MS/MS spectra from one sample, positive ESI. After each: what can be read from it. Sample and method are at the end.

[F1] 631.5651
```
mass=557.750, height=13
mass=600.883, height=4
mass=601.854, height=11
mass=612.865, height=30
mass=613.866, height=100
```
Ion formula probably C41H75O4+. Some main peaks are unassigned, so the spectrum may be mixed. Eluted at 3597 s.

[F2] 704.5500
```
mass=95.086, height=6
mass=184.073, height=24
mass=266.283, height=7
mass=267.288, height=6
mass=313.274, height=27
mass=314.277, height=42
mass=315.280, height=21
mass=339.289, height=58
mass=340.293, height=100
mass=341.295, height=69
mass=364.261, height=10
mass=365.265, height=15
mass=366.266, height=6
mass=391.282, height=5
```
Ion formula probably C39H77NO7P+. What was isolated is the M+2 isotope of that ion. Eluted at 3493 s.

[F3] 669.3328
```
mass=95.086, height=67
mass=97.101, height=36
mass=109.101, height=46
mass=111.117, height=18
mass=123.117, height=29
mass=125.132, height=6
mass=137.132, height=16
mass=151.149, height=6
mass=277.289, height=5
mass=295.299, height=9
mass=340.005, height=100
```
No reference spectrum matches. No formula scored well. Fragments with one fitting formula: 151.149 C11H19+, 137.132 C10H17+, 125.132 C9H17+, 123.117 C9H15+, 111.117 C8H15+, 109.101 C8H13+, 97.101 C7H13+, 95.086 C7H11+. Eluted at 3429 s.

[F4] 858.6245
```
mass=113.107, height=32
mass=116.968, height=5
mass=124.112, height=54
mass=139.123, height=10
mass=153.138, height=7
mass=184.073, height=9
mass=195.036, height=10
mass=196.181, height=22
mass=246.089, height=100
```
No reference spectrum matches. No formula scored well. Fragments with one fitting formula: 153.138 C9H17N2+, 139.123 C8H15N2+, 124.112 C8H14N+, 113.107 C6H13N2+. Eluted at 3563 s.

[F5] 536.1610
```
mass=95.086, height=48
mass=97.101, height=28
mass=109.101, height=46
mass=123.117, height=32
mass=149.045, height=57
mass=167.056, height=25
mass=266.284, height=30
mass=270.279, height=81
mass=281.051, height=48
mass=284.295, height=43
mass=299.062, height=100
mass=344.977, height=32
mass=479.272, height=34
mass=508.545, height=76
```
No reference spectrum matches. No formula scored well. Fragments with one fitting formula: 123.117 C9H15+, 109.101 C8H13+, 97.101 C7H13+, 95.086 C7H11+. Eluted at 3539 s.

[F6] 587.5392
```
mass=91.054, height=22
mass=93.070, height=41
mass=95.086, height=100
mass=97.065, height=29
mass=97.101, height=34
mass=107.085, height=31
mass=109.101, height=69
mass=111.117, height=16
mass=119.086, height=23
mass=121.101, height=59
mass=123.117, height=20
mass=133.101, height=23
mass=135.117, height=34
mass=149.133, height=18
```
Ion formula probably C39H71O3+. Eluted at 3514 s.
Assigned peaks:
- 91.054 C7H7+
- 93.070 C7H9+
- 95.086 C7H11+
- 97.065 C6H9O+
- 97.101 C7H13+
- 107.085 C8H11+
- 109.101 C8H13+
- 111.117 C8H15+
- 119.086 C9H11+
- 121.101 C9H13+
- 123.117 C9H15+
- 133.101 C10H13+
- 135.117 C10H15+
- 149.133 C11H17+

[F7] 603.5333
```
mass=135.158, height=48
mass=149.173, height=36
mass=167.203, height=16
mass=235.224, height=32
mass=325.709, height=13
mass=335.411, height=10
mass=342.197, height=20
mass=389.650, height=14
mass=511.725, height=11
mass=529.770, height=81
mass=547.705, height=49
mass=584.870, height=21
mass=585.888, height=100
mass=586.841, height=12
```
Ion formula C39H71O4+; adduct and structure open. A better scan would help confirm this. Eluted at 3477 s.

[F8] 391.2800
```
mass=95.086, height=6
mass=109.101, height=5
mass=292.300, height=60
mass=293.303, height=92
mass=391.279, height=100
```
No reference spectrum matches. No formula scored well. Losses from the precursor: H3PO4 to 293.303. Fragments with one fitting formula: 109.101 C8H13+, 95.086 C7H11+. Eluted at 3449 s.

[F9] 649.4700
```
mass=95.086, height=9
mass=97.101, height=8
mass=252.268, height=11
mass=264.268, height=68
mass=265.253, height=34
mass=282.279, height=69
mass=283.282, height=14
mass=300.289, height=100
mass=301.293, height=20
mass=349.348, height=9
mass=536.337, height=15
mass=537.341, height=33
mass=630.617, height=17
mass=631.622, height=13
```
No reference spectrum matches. No formula scored well. Fragments with one fitting formula: 97.101 C7H13+, 95.086 C7H11+. Eluted at 3519 s.

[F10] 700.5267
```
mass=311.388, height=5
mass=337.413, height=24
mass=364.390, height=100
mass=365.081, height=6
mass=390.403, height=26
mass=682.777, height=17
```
Ion formula probably C39H75NO7P+. A better scan would help confirm this. Eluted at 3441 s.

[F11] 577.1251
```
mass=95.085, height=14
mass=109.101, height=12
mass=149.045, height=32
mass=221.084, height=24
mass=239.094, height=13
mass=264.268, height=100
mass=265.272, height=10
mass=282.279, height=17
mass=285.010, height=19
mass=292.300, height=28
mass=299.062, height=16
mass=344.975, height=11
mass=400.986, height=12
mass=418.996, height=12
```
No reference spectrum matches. No formula scored well. Fragments with one fitting formula: 109.101 C8H13+, 95.085 C7H11+. Eluted at 3560 s.

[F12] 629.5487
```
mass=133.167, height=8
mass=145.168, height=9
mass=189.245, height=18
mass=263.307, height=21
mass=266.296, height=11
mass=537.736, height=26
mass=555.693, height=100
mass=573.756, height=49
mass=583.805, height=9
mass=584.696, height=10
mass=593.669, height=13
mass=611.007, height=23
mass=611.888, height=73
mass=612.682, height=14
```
Ion formula C41H73O4+; adduct and structure open. A better scan would help confirm this. Eluted at 3464 s.

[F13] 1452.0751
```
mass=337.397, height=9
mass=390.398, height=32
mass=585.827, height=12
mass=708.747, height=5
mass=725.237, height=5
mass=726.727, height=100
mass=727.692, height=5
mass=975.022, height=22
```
Ion formula probably C82H153N2O14P2+. This ion alone may not settle the call. Some main peaks are unassigned, so the spectrum may be mixed. Eluted at 3416 s.

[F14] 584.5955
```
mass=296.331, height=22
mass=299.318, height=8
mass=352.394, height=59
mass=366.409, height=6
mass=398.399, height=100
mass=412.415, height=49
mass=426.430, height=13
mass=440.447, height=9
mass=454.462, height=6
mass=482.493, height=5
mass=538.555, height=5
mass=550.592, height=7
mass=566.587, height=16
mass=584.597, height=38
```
Ion formula probably C37H78NO3+. Eluted at 3530 s.
Assigned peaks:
- 296.331 C20H42N+
- 352.394 C24H50N+
- 366.409 C25H52N+
- 398.399 C25H52NO2+
- 412.415 C26H54NO2+
- 426.430 C27H56NO2+
- 440.447 C28H58NO2+
- 454.462 C29H60NO2+
- 482.493 C31H64NO2+
- 538.555 C35H72NO2+
- 566.587 C37H76NO2+
- 584.597 precursor

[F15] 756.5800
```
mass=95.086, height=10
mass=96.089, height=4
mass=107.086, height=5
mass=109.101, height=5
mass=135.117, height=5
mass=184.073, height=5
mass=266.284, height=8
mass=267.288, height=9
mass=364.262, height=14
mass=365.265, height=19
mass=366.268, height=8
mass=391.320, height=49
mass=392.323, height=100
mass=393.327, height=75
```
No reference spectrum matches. No formula scored well. Fragments with one fitting formula: 109.101 C8H13+, 95.086 C7H11+. Eluted at 3611 s.

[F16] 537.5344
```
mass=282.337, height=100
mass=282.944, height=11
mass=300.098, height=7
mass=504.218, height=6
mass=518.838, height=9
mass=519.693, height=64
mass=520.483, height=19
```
Ion formula C34H69N2O2+; adduct and structure open. A better scan would help confirm this. Some main peaks are unassigned, so the spectrum may be mixed. Eluted at 3484 s.

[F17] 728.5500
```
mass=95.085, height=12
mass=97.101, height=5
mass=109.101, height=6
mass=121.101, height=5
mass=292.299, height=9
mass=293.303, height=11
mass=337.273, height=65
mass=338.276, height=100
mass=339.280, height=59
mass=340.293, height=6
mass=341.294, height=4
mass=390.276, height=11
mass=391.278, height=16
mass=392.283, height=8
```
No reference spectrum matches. No formula scored well. Fragments with one fitting formula: 109.101 C8H13+, 95.085 C7H11+. Eluted at 3409 s.

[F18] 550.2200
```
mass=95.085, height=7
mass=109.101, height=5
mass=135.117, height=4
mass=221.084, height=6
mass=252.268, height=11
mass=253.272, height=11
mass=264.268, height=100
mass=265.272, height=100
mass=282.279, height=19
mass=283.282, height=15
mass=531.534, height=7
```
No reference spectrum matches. No formula scored well. Fragments with one fitting formula: 109.101 C8H13+, 95.085 C7H11+. Eluted at 3574 s.

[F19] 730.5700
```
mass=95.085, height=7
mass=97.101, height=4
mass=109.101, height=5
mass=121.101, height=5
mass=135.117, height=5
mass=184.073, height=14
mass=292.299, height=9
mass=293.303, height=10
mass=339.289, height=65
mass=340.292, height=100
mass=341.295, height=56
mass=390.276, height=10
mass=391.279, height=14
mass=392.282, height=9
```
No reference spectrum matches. No formula scored well. Fragments with one fitting formula: 121.101 C9H13+, 95.085 C7H11+. Eluted at 3511 s.

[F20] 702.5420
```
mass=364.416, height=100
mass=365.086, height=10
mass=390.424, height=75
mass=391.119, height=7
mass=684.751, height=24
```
Ion formula probably C39H77NO7P+. Some main peaks are unassigned, so the spectrum may be mixed. Eluted at 3489 s.

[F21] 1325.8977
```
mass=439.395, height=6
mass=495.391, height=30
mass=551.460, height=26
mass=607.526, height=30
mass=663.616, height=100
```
Ion formula probably C84H127O8P2+. This ion alone may not settle the call. Some main peaks are unassigned, so the spectrum may be mixed. Eluted at 3570 s.

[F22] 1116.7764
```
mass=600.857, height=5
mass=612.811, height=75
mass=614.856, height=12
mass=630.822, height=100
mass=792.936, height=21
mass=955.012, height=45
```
Ion formula probably C60H110NO17+. A better scan would help confirm this. Some main peaks are unassigned, so the spectrum may be mixed. Eluted at 3590 s.

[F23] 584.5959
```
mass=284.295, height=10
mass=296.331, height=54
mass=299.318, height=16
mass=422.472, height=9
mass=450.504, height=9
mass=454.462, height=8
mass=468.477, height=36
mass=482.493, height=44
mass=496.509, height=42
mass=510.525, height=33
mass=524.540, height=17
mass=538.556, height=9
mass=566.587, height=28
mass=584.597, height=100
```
Ion formula probably C37H78NO3+. Eluted at 3443 s.
Assigned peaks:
- 284.295 C18H38NO+
- 296.331 C20H42N+
- 422.472 C29H60N+
- 450.504 C31H64N+
- 454.462 C29H60NO2+
- 468.477 C30H62NO2+
- 482.493 C31H64NO2+
- 496.509 C32H66NO2+
- 510.525 C33H68NO2+
- 524.540 C34H70NO2+
- 538.556 C35H72NO2+
- 566.587 C37H76NO2+
- 584.597 precursor

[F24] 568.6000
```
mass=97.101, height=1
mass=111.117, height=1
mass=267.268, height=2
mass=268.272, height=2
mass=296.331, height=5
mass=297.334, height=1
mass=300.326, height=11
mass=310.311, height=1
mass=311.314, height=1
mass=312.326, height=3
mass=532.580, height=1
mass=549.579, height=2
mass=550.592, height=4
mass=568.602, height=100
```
Ion C37H78NO2+, likely [M+H]+ of C37H77NO2; structure open. A better scan would help confirm this. Eluted at 3603 s.
Assigned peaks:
- 97.101 C7H13+
- 111.117 C8H15+
- 267.268 C18H35O+
- 296.331 C20H42N+
- 300.326 C19H42NO+
- 310.311 C20H40NO+
- 312.326 C20H42NO+
- 532.580 C37H74N+
- 550.592 C37H76NO+
- 568.602 precursor

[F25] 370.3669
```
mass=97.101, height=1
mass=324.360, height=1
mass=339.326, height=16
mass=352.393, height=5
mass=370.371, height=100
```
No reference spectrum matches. Ranked ion formulas (unconfirmed): C23H48NO2+ (75% of fragment height). Top candidate: [M+H]+ of C23H47NO2. Assuming C23H48NO2+: assigned ions: 339.326 C22H43O2+, 324.360 C22H46N+, 97.101 C7H13+. Losses from the precursor: CH5N to 339.326. Eluted at 3447 s.

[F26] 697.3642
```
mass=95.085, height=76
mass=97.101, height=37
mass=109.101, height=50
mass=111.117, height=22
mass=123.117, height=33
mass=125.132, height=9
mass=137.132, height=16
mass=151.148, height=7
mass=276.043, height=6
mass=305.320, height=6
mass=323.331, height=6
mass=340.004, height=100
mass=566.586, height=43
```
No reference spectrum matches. No formula scored well. Fragments with one fitting formula: 151.148 C11H19+, 137.132 C10H17+, 125.132 C9H17+, 123.117 C9H15+, 111.117 C8H15+, 109.101 C8H13+, 97.101 C7H13+, 95.085 C7H11+. Eluted at 3601 s.

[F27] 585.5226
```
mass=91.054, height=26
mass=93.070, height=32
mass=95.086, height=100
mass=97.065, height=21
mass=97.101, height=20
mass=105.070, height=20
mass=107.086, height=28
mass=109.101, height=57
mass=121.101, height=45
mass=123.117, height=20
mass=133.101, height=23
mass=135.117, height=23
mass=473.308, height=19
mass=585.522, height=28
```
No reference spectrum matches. Ranked ion formulas (unconfirmed): C39H69O3+ (88% of fragment height). Top candidate: [M+H]+ of C39H68O3. Assuming C39H69O3+: fragments: 135.117 C10H15+, 133.101 C10H13+, 123.117 C9H15+, 121.101 C9H13+, 109.101 C8H13+, 107.086 C8H11+, 105.070 C8H9+, 97.101 C7H13+, 97.065 C6H9O+, 95.086 C7H11+, 93.070 C7H9+, 91.054 C7H7+. Eluted at 3412 s.

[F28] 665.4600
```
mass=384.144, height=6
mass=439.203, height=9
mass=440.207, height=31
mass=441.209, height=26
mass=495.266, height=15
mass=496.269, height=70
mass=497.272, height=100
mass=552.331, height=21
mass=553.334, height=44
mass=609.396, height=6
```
Ion formula probably C42H64O4P+. What was isolated is the M+2 isotope of that ion. Eluted at 3563 s.

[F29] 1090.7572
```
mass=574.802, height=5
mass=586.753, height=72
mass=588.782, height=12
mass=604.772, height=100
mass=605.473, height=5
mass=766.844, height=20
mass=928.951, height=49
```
Ion formula C58H108NO17+; adduct and structure open. A better scan would help confirm this. Some main peaks are unassigned, so the spectrum may be mixed. Eluted at 3595 s.

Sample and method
Organism: Homo sapiens
Acquired on: LTQ Orbitrap Velos
Time: 48 h
Method: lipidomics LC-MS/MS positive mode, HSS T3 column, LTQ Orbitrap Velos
Material: primary human airway epithelial cells
Treatment: mock infection
Data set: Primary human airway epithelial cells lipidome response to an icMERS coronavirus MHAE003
